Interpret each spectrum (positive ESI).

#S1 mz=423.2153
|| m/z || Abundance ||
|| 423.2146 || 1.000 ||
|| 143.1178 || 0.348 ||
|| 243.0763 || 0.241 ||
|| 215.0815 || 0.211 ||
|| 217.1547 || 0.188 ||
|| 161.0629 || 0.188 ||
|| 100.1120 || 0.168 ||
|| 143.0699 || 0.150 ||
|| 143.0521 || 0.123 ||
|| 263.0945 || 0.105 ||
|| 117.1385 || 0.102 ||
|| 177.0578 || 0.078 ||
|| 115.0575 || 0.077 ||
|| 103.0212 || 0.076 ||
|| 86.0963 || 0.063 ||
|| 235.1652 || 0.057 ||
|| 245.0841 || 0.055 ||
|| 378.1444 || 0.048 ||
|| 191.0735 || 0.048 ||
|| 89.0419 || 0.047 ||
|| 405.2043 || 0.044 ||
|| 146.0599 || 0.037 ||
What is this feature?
Neutral losses: H2O to 405.2043. Low-mass fragments fit 117.1385 C6H17N2+, 100.1120 C6H14N+, 86.0963 C5H12N+. Often a marker: 86.0963 (leucine or isoleucine immonium); isomers are possible. Candidate ion formulas, none certain: C18H35N2O7S+, score 0.47. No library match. RT = 2.4 min

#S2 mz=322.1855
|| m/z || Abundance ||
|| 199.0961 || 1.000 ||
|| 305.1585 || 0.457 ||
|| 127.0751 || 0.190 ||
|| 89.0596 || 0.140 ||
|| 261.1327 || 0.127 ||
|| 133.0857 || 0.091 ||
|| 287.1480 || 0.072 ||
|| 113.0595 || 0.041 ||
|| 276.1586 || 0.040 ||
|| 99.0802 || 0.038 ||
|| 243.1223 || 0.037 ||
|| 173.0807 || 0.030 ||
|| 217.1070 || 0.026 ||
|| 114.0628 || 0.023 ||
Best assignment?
Likely formula C14H24O7 ([M+NH4]+, ion C14H28NO7+). Some main peaks are unassigned, so the spectrum may be mixed. RT = 2.5 min

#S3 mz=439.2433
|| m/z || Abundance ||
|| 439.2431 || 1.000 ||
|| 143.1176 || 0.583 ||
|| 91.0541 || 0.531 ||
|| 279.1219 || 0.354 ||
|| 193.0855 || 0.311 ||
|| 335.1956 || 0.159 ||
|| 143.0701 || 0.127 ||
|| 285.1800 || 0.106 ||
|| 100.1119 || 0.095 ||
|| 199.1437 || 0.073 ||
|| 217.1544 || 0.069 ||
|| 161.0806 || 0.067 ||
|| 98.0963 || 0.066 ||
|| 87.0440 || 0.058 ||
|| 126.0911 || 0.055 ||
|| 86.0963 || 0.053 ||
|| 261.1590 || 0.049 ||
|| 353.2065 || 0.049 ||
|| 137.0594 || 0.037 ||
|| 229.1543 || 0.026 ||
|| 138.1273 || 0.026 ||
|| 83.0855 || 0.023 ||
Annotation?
Low-mass fragments fit 100.1119 C6H14N+, 98.0963 C6H12N+, 91.0541 C7H7+, 87.0440 C4H7O2+, 86.0963 C5H12N+. Often a marker: 91.0541 (benzyl or tropylium); isomers are possible. Candidate ion formulas, none certain: C22H35N2O7+, score 0.21. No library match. RT = 2.8 min

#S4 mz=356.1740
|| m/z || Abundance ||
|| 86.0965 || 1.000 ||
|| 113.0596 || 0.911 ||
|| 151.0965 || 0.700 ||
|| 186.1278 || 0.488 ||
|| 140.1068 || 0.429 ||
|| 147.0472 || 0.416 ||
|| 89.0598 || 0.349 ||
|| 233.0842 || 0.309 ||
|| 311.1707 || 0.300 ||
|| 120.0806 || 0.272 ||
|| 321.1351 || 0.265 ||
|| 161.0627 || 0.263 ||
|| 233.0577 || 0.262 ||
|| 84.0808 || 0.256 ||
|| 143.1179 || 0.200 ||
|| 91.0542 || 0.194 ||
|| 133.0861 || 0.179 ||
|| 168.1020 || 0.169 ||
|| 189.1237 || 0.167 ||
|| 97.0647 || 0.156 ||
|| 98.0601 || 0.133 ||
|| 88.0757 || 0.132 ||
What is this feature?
Low-mass fragments fit 133.0861 C6H13O3+, 120.0806 C8H10N+, 91.0542 C7H7+, 89.0598 C4H9O2+, 88.0757 C4H10NO+, 86.0965 C5H12N+, 84.0808 C5H10N+. Often a marker: 133.0861 (polyethylene glycol unit), 120.0806 (phenylalanine immonium), 91.0542 (benzyl or tropylium); isomers are possible. No confident formula. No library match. RT = 2.8 min

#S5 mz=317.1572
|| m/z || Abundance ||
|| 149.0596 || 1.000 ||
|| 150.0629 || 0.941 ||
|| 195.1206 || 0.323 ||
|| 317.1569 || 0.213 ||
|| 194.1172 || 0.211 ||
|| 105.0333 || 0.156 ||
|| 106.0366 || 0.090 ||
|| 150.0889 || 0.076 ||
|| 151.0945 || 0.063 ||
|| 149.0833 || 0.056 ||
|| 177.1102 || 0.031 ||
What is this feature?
Best ion formula, uncertain: C15H25O7+. This scan alone may not settle the call. Some main peaks are unassigned, so the spectrum may be mixed. RT = 2.9 min

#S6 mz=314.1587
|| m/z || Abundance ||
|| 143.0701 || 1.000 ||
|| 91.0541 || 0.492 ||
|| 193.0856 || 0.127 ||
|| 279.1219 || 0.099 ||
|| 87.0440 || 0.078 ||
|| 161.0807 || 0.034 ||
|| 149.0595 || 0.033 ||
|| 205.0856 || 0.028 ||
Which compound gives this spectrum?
Best ion formula, uncertain: C15H24NO6+. (p = 0.81). RT = 3.0 min.
Annotated peaks: 279.1219: C15H19O5+ (loss of H2O + NH3); 193.0856: C11H13O3+; 143.0701: C7H11O3+; 91.0541: C7H7+; 87.0440: C4H7O2+

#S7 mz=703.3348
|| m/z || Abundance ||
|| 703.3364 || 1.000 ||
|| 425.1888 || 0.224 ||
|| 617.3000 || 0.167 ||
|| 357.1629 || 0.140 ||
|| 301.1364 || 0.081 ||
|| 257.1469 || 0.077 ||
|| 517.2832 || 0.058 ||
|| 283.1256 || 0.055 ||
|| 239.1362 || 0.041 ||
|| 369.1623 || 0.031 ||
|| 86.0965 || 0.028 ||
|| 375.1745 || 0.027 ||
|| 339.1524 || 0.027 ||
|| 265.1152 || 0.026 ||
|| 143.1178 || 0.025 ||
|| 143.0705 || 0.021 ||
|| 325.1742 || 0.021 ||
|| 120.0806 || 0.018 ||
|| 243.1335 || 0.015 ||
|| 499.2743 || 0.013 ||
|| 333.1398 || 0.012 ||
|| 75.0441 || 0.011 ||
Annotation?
Low-mass fragments fit 143.0705 C7H11O3+, 120.0806 C8H10N+, 86.0965 C5H12N+, 75.0441 C3H7O2+. No confident formula. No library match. RT = 3.0 min

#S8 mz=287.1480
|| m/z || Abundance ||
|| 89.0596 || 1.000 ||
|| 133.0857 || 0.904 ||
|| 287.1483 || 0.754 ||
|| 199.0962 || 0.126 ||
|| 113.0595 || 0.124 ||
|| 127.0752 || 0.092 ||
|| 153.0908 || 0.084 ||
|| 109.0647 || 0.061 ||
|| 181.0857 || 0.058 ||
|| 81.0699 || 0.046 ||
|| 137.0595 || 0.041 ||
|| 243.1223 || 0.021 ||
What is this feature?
Best ion formula, uncertain: C14H23O6+. This spectrum alone may not be enough to confirm it. (p = 0.59). RT = 3.2 min.
Annotated peaks: 287.1483: C14H23O6+ (precursor); 199.0962: C10H15O4+ (loss of C4H8O2); 181.0857: C10H13O3+; 153.0908: C9H13O2+; 137.0595: C8H9O2+; 133.0857: C6H13O3+; 127.0752: C7H11O2+; 113.0595: C6H9O2+; 109.0647: C7H9O+; 89.0596: C4H9O2+; 81.0699: C6H9+

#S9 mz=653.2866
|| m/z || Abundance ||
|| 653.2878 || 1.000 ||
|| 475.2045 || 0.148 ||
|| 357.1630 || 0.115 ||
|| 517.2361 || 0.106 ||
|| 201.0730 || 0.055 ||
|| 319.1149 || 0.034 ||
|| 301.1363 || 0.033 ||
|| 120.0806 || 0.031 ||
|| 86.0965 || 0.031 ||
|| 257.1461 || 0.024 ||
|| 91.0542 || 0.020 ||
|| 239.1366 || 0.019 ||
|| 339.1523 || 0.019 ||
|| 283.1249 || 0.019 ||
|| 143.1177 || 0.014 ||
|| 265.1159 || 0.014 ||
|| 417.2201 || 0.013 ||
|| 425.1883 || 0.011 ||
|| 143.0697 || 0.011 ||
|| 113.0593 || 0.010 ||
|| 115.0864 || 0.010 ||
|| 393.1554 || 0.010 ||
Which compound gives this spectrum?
Low-mass fragments fit 120.0806 C8H10N+, 115.0864 C5H11N2O+, 91.0542 C7H7+, 86.0965 C5H12N+. Often a marker: 120.0806 (phenylalanine immonium), 86.0965 (leucine or isoleucine immonium); isomers are possible. No confident formula. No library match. RT = 3.2 min

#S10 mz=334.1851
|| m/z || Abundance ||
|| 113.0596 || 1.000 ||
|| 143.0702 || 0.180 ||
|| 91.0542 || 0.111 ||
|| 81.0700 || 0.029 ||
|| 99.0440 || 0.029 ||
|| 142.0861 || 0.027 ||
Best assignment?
Likely formula C15H24O7 ([M+NH4]+, ion C15H28NO7+). This scan alone may not settle the call. (p = 0.90). RT = 3.4 min.
Ranked candidates for C15H24O7 [M+NH4]+: C=CC(=O)OCCOCCOCCOCCOC(=O)C(=C)C (12%); other (88%)
Annotated peaks: 143.0702: C7H11O3+; 113.0596: C6H9O2+; 91.0542: C7H7+

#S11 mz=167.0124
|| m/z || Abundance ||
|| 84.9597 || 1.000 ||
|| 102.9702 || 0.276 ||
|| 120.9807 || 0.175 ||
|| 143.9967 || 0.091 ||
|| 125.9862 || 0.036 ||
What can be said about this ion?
Likely inorganic or metal-containing ion. (p = 0.80). RT = 3.4 min

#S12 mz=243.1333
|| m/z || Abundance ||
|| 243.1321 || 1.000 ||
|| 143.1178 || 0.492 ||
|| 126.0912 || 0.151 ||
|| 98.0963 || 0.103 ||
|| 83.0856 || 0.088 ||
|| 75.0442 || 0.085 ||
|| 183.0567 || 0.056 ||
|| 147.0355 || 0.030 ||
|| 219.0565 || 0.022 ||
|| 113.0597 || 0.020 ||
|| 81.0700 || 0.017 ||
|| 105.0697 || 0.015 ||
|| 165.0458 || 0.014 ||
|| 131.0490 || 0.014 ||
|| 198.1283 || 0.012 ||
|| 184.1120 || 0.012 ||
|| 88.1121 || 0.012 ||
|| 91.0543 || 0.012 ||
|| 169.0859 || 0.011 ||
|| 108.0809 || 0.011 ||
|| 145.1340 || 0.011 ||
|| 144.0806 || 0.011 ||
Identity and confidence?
Best ion formula, uncertain: C11H19N2O4+. This spectrum alone may not be enough to confirm it. (p = 0.76). RT = 3.4 min.
Annotated peaks: 243.1321: C11H19N2O4+ (precursor); 143.1178: C7H15N2O+; 126.0912: C7H12NO+; 113.0597: C6H9O2+; 98.0963: C6H12N+; 83.0856: C6H11+; 75.0442: C3H7O2+

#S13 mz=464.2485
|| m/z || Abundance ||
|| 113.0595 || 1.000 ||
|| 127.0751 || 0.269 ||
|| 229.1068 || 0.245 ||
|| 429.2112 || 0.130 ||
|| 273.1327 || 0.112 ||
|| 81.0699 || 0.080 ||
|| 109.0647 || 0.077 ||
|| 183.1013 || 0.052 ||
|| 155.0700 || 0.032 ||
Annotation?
Likely formula C21H34O10 ([M+NH4]+, ion C21H38NO10+). This scan alone may not settle the call. (p = 0.77). RT = 3.5 min.
Annotated peaks: 429.2112: C21H33O9+ (loss of H2O + NH3); 273.1327: C13H21O6+; 229.1068: C11H17O5+; 183.1013: C10H15O3+; 127.0751: C7H11O2+; 113.0595: C6H9O2+; 109.0647: C7H9O+; 81.0699: C6H9+

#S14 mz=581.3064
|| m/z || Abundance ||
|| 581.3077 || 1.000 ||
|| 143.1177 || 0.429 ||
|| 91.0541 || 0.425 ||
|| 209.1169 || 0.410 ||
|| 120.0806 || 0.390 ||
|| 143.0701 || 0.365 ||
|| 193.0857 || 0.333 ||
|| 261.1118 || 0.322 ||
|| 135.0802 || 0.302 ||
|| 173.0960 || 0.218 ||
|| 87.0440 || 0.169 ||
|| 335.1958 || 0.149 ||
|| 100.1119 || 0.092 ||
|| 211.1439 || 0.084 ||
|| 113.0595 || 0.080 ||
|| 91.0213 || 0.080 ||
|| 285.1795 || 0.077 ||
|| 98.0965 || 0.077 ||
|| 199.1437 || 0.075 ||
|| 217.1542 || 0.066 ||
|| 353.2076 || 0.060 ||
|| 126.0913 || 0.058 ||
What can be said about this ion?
Low-mass fragments fit 120.0806 C8H10N+, 100.1119 C6H14N+, 98.0965 C6H12N+, 91.0541 C7H7+, 87.0440 C4H7O2+. Often a marker: 120.0806 (phenylalanine immonium), 91.0541 (benzyl or tropylium); isomers are possible. Candidate ion formulas, none certain: C29H45N2O10+, score 0.33. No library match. RT = 3.5 min

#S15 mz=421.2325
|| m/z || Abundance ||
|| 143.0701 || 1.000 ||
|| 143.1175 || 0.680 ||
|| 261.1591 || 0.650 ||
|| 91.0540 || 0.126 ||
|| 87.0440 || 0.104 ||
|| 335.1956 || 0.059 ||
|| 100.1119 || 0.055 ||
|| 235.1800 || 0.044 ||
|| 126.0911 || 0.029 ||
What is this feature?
Best ion formula, uncertain: C22H33N2O6+. (p = 0.63). RT = 3.5 min.
Ranked candidates for C22H32N2O6 [M+H]+: Hexoprenaline, Oc1ccc(C(O)CNCCCCCCNCC(O)c2ccc(O)c(O)c2)cc1O (24%); other (76%)
Annotated peaks: 335.1956: C18H27N2O4+ (loss of C4H6O2); 261.1591: C15H21N2O2+; 235.1800: C14H23N2O+; 143.1175: C7H15N2O+; 143.0701: C7H11O3+; 100.1119: C6H14N+; 91.0540: C7H7+; 87.0440: C4H7O2+

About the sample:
Source: Homo sapiens
Instrument: Q Exactive
Preparation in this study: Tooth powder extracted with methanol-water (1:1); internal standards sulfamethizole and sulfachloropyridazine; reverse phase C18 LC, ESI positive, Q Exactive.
Run details: clinical group: no disease reported; extract: methanol-water (1:1); method: C18 reverse phase, ESI positive, Q Exactive; material: tooth powder
Title: phase2 1000 teeth
Keywords: Teeth, Stains
Accession: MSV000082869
